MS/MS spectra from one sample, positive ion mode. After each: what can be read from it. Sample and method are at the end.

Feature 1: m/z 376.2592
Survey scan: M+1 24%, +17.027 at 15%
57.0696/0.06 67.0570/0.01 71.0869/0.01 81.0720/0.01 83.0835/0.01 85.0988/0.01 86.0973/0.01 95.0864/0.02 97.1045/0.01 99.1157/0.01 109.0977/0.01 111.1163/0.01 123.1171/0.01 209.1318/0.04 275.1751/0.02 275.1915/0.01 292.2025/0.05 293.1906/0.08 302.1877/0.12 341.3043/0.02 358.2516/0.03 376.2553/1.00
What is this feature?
Likely CC(C)(C)C(=O)Nc1cc(NC(=O)C(C)(C)C)cc(NC(=O)C(C)(C)C)c1 (C21H33N3O3, [M+H]+). (p = 0.73). Retention 34 s.
Peaks:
  57.0696: C4H9+ (piece *C(C)(C)C)
  86.0973: C5H12N+
  95.0864: C7H11+
  99.1157: C7H15+
  111.1163: C8H15+
  123.1171: C9H15+
  275.1751: C16H23N2O2+ (piece *c1cc(NC(=O)C(C)(C)C)cc(NC(=O)C(C)(C)C)c1)
  292.2025: C16H26N3O2+ (piece *Nc1cc(NC(=O)C(C)(C)C)cc(NC(=O)C(C)(C)C)c1)
  376.2553: C21H34N3O3+ (precursor)
Chance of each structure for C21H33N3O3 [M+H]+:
  CC(C)(C)C(=O)Nc1cc(NC(=O)C(C)(C)C)cc(NC(=O)C(C)(C)C)c1, p=0.73
  other, p=0.27

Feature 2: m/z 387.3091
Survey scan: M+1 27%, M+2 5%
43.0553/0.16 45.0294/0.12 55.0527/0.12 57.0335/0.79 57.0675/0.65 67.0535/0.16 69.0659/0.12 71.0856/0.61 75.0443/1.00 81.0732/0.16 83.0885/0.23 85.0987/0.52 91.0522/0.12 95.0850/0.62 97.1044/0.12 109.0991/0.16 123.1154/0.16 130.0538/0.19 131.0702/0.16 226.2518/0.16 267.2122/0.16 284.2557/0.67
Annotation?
By mass alone: 95.0850 C7H11+, 75.0443 C3H7O2+, 71.0856 C5H11+, 57.0335 C3H5O+, 43.0553 C3H7+. Retention 35 s.

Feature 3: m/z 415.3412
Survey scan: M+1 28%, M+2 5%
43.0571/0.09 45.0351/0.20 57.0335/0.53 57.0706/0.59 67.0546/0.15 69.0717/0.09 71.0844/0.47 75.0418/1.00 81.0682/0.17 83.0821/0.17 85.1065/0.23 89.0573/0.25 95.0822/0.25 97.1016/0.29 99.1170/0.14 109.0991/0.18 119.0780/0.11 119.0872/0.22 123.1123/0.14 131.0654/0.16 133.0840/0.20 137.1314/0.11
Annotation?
Ion formula probably C24H47O5+. The call may need more than this one scan. Some main peaks are unassigned, so the spectrum may be mixed. Retention 35 s.

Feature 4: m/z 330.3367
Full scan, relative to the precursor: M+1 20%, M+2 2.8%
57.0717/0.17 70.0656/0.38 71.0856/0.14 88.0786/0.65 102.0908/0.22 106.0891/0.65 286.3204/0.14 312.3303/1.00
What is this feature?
Ion formula probably C20H44NO2+. The call may need more than this one scan. Retention 37 s.

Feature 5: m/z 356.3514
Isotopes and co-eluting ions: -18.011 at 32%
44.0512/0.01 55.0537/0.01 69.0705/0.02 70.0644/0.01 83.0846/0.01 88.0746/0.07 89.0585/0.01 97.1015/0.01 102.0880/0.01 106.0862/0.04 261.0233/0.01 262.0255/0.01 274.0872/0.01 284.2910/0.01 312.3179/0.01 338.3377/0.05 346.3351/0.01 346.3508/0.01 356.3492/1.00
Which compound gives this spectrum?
[M+H]+ of C22H45NO2; a weak lead is n-oleyldiethanolamine, CCCCCCCCC=CCCCCCCCCN(CCO)CCO or something close to it. (p = 0.70). Retention 38 s.
Peaks:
  55.0537: C4H7+
  69.0705: C5H9+
  70.0644: C4H8N+
  83.0846: C6H11+
  88.0746: C4H10NO+
  97.1015: C7H13+
  106.0862: C4H12NO2+
  356.3492: C22H46NO2+ (precursor)
Chance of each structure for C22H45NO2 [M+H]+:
  n-oleyldiethanolamine, CCCCCCCCC=CCCCCCCCCN(CCO)CCO, p=0.70
  other, p=0.30

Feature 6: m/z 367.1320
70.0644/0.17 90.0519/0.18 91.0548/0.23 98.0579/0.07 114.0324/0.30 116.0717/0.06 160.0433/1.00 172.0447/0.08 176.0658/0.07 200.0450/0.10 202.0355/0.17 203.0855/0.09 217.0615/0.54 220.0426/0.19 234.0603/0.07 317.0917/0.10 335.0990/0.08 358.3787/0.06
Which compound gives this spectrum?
Ion formula probably C17H23N2O5S+. (p = 0.64). Retention 38 s.
Peaks:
  70.0644: C4H8N+
  91.0548: C7H7+
  160.0433: C6H10NO2S+
  217.0615: C11H9N2O3+
  220.0426: C11H10NO2S+

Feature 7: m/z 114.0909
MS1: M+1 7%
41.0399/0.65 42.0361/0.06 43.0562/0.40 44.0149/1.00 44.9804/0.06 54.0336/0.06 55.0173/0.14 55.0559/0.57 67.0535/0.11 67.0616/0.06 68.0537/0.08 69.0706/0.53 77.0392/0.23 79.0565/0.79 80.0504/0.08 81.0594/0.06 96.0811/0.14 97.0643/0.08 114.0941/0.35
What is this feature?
Ion formula probably C6H12NO+. The call may need more than this one scan. Retention 38 s.

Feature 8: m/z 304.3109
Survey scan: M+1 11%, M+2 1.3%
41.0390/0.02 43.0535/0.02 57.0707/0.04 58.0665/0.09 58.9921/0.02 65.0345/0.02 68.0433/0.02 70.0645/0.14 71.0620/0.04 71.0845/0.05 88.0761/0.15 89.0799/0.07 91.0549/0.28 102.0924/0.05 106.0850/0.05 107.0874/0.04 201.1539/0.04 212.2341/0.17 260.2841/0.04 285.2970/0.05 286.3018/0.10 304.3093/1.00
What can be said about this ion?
Mass differences fit H2O to 286.3018. By mass alone: 102.0924 C5H12NO+, 91.0549 C7H7+, 88.0761 C4H10NO+, 71.0845 C5H11+, 70.0645 C4H8N+, 57.0707 C4H9+, 43.0535 C3H7+, 41.0390 C3H5+. Possible markers: 91.0549 (benzyl or tropylium), 70.0645 (proline immonium). Retention 38 s.

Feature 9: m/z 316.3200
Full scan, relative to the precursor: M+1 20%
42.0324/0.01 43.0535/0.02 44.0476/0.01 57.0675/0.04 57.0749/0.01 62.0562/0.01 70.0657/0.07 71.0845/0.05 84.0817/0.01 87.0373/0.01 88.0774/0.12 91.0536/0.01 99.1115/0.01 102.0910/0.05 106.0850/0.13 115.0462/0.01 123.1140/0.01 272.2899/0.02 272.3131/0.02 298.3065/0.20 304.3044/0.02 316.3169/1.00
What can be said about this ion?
By mass alone: 106.0850 C4H12NO2+, 71.0845 C5H11+, 70.0657 C4H8N+, 43.0535 C3H7+. Possible markers: 70.0657 (proline immonium). Retention 38 s.

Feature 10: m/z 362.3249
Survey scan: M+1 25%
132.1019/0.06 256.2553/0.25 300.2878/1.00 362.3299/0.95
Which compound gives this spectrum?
Tentative formulas, best first: C20H44NO4+, score 0.53. Retention 38 s.

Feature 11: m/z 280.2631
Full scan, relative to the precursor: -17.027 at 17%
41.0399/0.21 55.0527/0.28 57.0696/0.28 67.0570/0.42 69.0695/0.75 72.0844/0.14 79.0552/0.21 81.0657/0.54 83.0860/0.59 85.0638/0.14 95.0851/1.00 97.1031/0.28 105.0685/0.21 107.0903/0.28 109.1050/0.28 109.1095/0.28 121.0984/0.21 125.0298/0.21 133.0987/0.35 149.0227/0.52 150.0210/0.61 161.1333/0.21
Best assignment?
Tentatively the lipid FA 18:2 amide (C18H33NO, [M+H]+). Some main peaks are unassigned, so the spectrum may be mixed. Retention 39 s.

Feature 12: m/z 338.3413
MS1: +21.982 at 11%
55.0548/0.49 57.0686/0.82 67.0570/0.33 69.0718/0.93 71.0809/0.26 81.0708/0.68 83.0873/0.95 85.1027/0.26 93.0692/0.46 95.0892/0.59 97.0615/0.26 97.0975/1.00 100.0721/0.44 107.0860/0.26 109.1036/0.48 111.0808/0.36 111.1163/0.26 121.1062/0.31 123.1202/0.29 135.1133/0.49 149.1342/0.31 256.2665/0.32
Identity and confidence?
The ion is C22H44NO+. This scan alone may not settle the call. Some main peaks are unassigned, so the spectrum may be mixed. Retention 39 s.

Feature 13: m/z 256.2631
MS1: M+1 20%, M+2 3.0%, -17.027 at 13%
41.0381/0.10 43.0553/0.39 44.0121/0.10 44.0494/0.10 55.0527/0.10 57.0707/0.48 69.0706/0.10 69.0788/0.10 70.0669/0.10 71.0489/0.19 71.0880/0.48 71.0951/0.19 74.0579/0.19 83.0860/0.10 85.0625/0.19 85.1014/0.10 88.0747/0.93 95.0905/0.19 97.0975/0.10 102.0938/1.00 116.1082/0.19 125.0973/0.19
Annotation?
By mass alone: 88.0747 C4H10NO+, 85.1014 C6H13+, 83.0860 C6H11+, 69.0706 C5H9+, 57.0707 C4H9+, 44.0494 C2H6N+, 43.0553 C3H7+, 41.0381 C3H5+. Retention 39 s.

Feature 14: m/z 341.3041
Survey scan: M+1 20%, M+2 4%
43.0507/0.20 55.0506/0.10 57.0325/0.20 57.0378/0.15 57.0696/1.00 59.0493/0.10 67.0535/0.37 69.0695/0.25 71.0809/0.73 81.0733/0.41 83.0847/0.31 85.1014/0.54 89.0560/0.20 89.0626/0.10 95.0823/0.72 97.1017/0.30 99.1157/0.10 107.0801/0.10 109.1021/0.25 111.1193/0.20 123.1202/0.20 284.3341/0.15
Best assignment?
By mass alone: 109.1021 C8H13+, 107.0801 C3H11N2O2+, 99.1157 C7H15+, 97.1017 C7H13+, 85.1014 C6H13+, 83.0847 C6H11+, 69.0695 C5H9+, 59.0493 C3H7O+, 57.0696 C4H9+, 57.0325 C3H5O+. Retention 39 s.

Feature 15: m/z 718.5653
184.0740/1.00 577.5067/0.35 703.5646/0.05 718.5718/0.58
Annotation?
Probably PC O-32:2, C40H78NO7P, as [M+H]+. The selected precursor is its M+2 isotope peak. (p = 0.81). Retention 40 s.

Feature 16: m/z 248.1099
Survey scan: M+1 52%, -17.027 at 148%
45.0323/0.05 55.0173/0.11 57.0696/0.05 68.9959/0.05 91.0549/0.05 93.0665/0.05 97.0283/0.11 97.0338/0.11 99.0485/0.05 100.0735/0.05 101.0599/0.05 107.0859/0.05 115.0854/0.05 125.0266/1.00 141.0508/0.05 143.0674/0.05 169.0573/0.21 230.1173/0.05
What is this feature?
By mass alone: 115.0854 C5H11N2O+, 107.0859 C8H11+, 91.0549 C7H7+, 57.0696 C4H9+, 55.0173 C3H3O+, 45.0323 C2H5O+. Retention 41 s.

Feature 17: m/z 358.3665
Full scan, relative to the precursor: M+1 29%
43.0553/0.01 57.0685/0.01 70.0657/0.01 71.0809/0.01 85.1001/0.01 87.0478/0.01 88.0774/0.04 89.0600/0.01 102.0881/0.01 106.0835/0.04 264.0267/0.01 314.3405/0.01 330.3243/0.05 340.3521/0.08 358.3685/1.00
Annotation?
Ion formula probably C22H48NO2+. This scan alone may not settle the call. Retention 41 s.

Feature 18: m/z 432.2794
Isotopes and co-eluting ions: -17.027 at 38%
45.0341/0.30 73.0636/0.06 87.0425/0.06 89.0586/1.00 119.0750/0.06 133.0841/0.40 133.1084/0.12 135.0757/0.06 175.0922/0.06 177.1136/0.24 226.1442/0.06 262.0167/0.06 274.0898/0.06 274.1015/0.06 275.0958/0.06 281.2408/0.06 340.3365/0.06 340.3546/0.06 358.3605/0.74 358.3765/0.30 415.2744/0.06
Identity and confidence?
The ion is C18H42NO10+. Class: Organooxygen compounds. This scan alone may not settle the call. (p = 0.97). Retention 41 s.
Peaks:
  45.0341: C2H5O+
  73.0636: C4H9O+
  89.0586: C4H9O2+
  226.1442: C12H20NO3+
  275.0958: C8H19O10+

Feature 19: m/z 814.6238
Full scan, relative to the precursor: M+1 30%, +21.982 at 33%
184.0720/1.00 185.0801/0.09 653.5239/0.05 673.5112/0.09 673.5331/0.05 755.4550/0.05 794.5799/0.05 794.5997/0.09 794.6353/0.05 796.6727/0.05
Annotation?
C46H89NO8P+; most likely C46H88NO8P as [M+H]+. No structure assigned. Class: Glycerophospholipids. This scan alone may not settle the call. (p = 0.87). Retention 41 s.
Peaks:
  184.0720: C5H15NO4P+
  185.0801: C9H13O4+
  653.5239: C39H74O5P+
  673.5112: C38H74O7P+

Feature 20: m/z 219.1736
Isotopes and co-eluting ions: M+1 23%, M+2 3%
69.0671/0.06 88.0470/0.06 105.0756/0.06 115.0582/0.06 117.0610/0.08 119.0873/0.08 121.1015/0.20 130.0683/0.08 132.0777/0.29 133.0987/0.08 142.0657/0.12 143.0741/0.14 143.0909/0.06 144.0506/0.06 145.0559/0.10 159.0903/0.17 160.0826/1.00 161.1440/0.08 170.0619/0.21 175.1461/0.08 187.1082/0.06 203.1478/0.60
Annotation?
Ion formula probably C15H23O+. The call may need more than this one scan. Some main peaks are unassigned, so the spectrum may be mixed. Retention 41 s.

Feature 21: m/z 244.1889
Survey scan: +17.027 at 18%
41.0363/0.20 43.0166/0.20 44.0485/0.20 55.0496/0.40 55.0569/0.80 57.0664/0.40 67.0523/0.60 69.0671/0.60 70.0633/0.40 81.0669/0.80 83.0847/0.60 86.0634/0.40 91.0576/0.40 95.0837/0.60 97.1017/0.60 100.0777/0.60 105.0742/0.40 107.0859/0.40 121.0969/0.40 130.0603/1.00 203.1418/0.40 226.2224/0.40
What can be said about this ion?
The ion is C13H26NO3+. This scan alone may not settle the call. Some main peaks are unassigned, so the spectrum may be mixed. Retention 41 s.

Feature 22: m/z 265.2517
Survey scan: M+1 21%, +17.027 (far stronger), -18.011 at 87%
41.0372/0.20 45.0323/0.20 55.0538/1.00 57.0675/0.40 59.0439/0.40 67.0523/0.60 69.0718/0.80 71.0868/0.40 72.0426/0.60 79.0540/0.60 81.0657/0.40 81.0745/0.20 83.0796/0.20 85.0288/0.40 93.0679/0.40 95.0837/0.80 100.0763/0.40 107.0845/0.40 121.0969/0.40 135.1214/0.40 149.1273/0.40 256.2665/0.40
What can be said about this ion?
The ion is C18H33O+. Some main peaks are unassigned, so the spectrum may be mixed. Retention 41 s.

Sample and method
Species: Homo sapiens
Instrument: ABI Sciex 6600 TripleTOF
Strain: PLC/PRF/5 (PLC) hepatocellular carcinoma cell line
Material: Cultured cells
Genotype: circLARP2 knockout
This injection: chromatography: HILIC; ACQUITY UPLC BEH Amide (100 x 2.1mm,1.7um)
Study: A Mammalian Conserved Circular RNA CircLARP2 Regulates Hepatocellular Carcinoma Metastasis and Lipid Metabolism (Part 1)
